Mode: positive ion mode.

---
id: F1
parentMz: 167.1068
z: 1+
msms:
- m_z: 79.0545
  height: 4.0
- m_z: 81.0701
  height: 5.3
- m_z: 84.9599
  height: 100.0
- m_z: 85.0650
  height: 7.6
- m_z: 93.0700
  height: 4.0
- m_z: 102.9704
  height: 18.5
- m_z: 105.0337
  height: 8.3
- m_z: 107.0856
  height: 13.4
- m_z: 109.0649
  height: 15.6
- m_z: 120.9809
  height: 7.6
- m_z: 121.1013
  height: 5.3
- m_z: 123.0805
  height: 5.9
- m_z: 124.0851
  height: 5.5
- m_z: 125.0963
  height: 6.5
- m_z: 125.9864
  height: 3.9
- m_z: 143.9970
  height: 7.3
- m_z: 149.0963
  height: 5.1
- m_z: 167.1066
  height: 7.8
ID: Likely formula C10H14O2 ([M+H]+, ion C10H15O2+). Much of the strong signal is not assigned to this ion. Elutes at 1.4 min.

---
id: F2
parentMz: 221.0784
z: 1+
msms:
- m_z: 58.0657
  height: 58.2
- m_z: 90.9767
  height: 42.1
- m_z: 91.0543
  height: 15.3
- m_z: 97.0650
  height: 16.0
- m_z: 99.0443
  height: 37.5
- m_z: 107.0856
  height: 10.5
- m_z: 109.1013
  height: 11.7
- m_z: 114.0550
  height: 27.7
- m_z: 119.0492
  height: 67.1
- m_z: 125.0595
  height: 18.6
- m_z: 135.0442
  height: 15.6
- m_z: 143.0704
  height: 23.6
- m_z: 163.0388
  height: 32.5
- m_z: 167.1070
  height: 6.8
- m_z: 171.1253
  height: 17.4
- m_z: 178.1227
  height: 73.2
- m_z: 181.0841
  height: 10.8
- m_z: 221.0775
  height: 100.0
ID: Likely formula C10H14O4 ([M+Na]+, ion C10H14NaO4+). Elutes at 1.4 min.

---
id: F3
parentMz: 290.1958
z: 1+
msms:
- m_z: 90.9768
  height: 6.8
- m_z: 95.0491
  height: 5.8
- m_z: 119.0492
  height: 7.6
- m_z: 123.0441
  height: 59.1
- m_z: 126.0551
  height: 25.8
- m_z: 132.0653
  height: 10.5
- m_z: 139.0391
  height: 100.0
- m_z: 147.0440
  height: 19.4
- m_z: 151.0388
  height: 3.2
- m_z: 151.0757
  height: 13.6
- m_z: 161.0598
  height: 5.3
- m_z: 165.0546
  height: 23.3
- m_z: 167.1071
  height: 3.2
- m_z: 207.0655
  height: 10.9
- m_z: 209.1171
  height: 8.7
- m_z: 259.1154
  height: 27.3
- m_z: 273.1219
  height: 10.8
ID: Best ion formula, uncertain: C14H28NO5+. This scan alone may not settle the call. Elutes at 1.4 min.
Annotated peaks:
  209.1171 C12H17O3+
  151.0757 C9H11O2+
  147.0440 C9H7O2+
  139.0391 C7H7O3+
  132.0653 C5H10NO3+
  126.0551 C6H8NO2+
  123.0441 C7H7O2+
  119.0492 C8H7O+
  95.0491 C6H7O+

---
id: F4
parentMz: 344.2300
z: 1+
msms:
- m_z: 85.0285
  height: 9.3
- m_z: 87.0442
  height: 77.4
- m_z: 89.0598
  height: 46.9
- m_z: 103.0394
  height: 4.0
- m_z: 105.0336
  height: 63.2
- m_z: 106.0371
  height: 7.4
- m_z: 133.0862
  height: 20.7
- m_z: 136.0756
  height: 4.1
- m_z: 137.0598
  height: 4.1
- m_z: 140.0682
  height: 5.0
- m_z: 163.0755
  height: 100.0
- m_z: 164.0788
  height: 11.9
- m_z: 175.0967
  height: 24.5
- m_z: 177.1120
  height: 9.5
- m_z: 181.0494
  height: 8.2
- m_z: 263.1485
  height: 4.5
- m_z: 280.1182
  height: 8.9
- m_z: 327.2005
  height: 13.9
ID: Likely heptaethylene glycol, OCCOCCOCCOCCOCCOCCOCCO (C14H30O8, [M+NH4]+). Elutes at 1.4 min.
Annotated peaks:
  327.2005 C14H31O8+
  263.1485 C12H23O6+
  177.1120 C8H17O4+
  175.0967 C8H15O4+
  163.0755 C10H11O2+
  137.0598 C8H9O2+
  133.0862 C6H13O3+
  105.0336 C7H5O+
  89.0598 C4H9O2+
  87.0442 C4H7O2+
  85.0285 C4H5O2+
Possible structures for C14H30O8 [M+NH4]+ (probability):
  0.72 heptaethylene glycol, OCCOCCOCCOCCOCCOCCOCCO
  0.28 none of these

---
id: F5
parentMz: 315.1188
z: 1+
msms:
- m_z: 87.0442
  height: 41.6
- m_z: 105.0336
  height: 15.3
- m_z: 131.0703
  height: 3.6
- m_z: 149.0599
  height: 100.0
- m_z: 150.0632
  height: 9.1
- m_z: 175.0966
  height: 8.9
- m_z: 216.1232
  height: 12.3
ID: Tentative formulas, best first: C13H19N2O7+ (score 0.57, explains 95%). The first would be C13H18N2O7 as [M+H]+. Assuming C13H19N2O7+: main product ions: 216.1232 C10H18NO4+, 175.0966 C8H15O4+, 149.0599 C9H9O2+, 105.0336 C7H5O+, 87.0442 C4H7O2+. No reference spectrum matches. Elutes at 1.4 min.

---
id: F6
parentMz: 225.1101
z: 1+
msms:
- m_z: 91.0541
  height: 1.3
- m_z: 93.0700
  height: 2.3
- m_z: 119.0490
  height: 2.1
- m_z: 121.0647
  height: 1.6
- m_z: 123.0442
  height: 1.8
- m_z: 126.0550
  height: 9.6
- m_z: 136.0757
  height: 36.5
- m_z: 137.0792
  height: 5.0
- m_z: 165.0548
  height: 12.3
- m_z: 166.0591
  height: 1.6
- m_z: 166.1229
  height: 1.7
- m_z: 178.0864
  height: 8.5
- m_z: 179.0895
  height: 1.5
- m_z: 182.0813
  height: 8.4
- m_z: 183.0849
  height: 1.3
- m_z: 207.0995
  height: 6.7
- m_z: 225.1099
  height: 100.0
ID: Best ion formula, uncertain: C10H18NaO4+. This scan alone may not settle the call. Elutes at 1.4 min.

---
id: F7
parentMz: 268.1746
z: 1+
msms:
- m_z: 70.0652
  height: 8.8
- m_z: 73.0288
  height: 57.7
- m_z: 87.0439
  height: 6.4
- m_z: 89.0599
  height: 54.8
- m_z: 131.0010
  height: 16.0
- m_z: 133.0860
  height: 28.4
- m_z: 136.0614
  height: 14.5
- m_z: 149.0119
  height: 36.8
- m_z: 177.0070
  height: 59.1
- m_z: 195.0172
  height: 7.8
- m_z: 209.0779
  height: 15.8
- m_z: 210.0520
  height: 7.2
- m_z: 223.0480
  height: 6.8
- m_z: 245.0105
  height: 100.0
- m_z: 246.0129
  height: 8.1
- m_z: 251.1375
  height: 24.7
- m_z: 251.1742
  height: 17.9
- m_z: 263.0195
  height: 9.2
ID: Ion formula C11H26NO6+; adduct and structure open. This scan alone may not settle the call. Elutes at 1.4 min.

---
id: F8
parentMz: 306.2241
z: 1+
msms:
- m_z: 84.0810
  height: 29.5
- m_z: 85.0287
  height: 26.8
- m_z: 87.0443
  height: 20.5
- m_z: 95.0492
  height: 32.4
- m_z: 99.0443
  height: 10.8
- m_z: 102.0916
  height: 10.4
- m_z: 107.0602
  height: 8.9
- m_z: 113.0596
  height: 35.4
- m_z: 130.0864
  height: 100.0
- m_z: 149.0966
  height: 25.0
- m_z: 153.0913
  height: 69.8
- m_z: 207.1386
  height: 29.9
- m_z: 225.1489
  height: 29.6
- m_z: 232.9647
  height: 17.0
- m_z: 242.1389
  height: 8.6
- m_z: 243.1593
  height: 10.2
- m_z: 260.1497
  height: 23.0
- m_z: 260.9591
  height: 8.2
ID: Low-mass fragments fit 87.0443 C4H7O2+, 85.0287 C4H5O2+, 84.0810 C5H10N+. Formula: undetermined. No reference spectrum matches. Elutes at 1.4 min.

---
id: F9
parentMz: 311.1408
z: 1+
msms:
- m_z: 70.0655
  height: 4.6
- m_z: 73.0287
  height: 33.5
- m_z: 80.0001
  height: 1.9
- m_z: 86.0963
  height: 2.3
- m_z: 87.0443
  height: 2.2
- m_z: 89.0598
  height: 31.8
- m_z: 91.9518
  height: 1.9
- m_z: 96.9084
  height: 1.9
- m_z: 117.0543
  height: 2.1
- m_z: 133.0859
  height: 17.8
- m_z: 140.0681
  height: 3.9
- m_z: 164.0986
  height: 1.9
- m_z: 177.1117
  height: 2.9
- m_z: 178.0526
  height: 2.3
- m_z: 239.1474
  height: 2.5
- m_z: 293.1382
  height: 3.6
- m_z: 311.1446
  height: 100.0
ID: Low-mass fragments fit 117.0543 C5H9O3+, 89.0598 C4H9O2+, 87.0443 C4H7O2+, 86.0963 C5H12N+, 73.0287 C3H5O2+, 70.0655 C4H8N+. Formula: undetermined. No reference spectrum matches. Elutes at 1.4 min.

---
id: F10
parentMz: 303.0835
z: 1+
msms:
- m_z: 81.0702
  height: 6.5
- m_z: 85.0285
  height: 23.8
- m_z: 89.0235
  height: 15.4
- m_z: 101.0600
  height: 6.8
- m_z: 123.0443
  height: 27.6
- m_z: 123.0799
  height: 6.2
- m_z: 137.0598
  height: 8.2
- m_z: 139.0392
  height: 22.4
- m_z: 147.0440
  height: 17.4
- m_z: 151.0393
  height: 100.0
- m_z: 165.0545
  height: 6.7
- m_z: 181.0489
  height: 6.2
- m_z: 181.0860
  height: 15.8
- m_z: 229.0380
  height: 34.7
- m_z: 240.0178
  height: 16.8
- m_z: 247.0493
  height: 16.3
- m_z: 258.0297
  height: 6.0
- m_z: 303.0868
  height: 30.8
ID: Best ion formula, uncertain: C16H15O6+. Elutes at 1.4 min.
Annotated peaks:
  303.0868 C16H15O6+ (precursor)
  181.0489 C9H9O4+
  165.0545 C9H9O3+
  151.0393 C8H7O3+
  147.0440 C9H7O2+
  139.0392 C7H7O3+
  137.0598 C8H9O2+
  123.0799 C8H11O+
  123.0443 C7H7O2+
  101.0600 C5H9O2+
  89.0235 C3H5O3+
  85.0285 C4H5O2+
  81.0702 C6H9+

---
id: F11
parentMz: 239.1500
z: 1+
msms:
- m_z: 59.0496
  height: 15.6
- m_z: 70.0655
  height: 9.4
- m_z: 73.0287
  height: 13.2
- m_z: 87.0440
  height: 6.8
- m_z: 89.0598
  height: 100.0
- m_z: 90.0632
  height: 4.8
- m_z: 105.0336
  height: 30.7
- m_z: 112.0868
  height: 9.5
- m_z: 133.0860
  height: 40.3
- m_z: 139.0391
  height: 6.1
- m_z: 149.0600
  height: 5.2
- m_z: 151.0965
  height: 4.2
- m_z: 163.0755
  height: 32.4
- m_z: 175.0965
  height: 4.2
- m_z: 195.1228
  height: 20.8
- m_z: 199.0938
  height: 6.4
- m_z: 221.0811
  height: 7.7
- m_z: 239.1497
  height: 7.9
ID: [M+H]+ of C10H22O6; probably pentaethylene glycol, OCCOCCOCCOCCOCCO or a near isomer. Elutes at 1.4 min.
Annotated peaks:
  239.1497 C10H23O6+ (precursor)
  195.1228 C8H19O5+
  175.0965 C8H15O4+
  151.0965 C6H15O4+
  133.0860 C6H13O3+
  105.0336 C7H5O+
  89.0598 C4H9O2+
  87.0440 C4H7O2+
  73.0287 C3H5O2+
  59.0496 C3H7O+
Possible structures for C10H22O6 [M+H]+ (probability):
  0.44 pentaethylene glycol, OCCOCCOCCOCCOCCO
  0.56 none of these

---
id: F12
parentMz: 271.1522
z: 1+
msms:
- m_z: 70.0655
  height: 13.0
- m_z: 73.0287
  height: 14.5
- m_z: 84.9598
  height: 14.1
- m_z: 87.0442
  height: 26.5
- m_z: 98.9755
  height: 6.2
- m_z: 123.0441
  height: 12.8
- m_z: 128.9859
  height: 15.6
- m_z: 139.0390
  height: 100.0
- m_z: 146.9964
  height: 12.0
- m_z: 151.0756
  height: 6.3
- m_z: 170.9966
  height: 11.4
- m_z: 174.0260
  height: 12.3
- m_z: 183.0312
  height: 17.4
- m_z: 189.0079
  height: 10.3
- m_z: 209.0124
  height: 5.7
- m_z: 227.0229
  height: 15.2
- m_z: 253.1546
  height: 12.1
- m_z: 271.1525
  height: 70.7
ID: Low-mass fragments fit 87.0442 C4H7O2+, 73.0287 C3H5O2+, 70.0655 C4H8N+. Formula: undetermined. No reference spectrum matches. Elutes at 1.4 min.

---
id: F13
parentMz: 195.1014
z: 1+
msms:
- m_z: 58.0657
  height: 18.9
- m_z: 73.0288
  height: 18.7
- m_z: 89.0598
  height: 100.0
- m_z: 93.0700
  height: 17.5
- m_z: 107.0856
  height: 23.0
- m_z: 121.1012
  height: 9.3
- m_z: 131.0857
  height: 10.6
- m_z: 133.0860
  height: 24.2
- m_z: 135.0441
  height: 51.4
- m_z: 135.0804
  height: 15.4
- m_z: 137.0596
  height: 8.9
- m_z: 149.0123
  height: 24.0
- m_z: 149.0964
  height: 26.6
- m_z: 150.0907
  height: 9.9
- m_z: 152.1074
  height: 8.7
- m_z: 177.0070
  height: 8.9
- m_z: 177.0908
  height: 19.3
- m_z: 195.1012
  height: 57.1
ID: Likely formula C11H14O3 ([M+H]+, ion C11H15O3+). Elutes at 1.4 min.
Annotated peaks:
  195.1012 C11H15O3+ (precursor)
  177.0908 C11H13O2+
  149.0964 C10H13O+
  137.0596 C8H9O2+
  135.0804 C9H11O+
  135.0441 C8H7O2+
  131.0857 C10H11+
  121.1012 C9H13+
  107.0856 C8H11+
  93.0700 C7H9+
  73.0288 C3H5O2+

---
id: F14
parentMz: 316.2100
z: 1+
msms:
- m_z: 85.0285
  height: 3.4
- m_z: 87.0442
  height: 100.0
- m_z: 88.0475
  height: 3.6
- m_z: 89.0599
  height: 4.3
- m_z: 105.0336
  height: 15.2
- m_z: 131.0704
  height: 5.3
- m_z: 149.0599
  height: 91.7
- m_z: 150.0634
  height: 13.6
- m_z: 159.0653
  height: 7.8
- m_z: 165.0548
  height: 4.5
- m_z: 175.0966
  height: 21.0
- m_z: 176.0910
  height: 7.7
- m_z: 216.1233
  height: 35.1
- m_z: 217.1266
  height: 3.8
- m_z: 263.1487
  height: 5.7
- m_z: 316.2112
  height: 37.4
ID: Likely formula C16H29NO5 ([M+H]+, ion C16H30NO5+). This scan alone may not settle the call. Elutes at 1.4 min.
Annotated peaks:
  316.2112 C16H30NO5+ (precursor)
  216.1233 C10H18NO4+
  176.0910 C7H14NO4+
  175.0966 C8H15O4+
  165.0548 C9H9O3+
  159.0653 C7H11O4+
  149.0599 C9H9O2+
  131.0704 C6H11O3+
  105.0336 C7H5O+
  89.0599 C4H9O2+
  87.0442 C4H7O2+
Possible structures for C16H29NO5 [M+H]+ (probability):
  0.35 COC(=O)CCC(=O)OCCN1C(C)(C)CC(O)CC1(C)C
  0.04 C=C(CC(=O)OC)OOCCN1C(C)(C)CC(O)CC1(C)C
  0.61 none of these

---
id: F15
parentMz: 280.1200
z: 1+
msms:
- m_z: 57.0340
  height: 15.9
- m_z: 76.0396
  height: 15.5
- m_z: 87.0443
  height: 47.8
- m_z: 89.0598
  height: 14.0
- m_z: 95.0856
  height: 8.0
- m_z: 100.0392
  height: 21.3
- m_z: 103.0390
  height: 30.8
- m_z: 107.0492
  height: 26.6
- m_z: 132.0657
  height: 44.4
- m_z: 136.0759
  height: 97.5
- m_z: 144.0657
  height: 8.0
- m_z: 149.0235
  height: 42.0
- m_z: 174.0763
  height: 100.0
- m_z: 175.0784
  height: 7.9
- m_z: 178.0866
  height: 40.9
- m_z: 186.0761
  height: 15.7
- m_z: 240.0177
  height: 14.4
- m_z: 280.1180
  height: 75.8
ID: Likely formula C14H17NO5 ([M+H]+, ion C14H18NO5+). Elutes at 1.5 min.
Annotated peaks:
  280.1180 C14H18NO5+ (precursor)
  186.0761 C8H12NO4+
  178.0866 C10H12NO2+
  174.0763 C7H12NO4+
  149.0235 C8H5O3+
  144.0657 C6H10NO3+
  136.0759 C8H10NO+
  132.0657 C5H10NO3+
  107.0492 C7H7O+
  103.0390 C4H7O3+
  100.0392 C4H6NO2+
  95.0856 C7H11+
  89.0598 C4H9O2+
  87.0443 C4H7O2+
  76.0396 C2H6NO2+
  57.0340 C3H5O+

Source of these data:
Organism or sample type: Homo sapiens
MS platform: Q Exactive
Run details: material: feces; extract: ethanol-water (9:1); method: C18 reverse phase, positive ESI, Q Exactive; time: day 5
MassIVE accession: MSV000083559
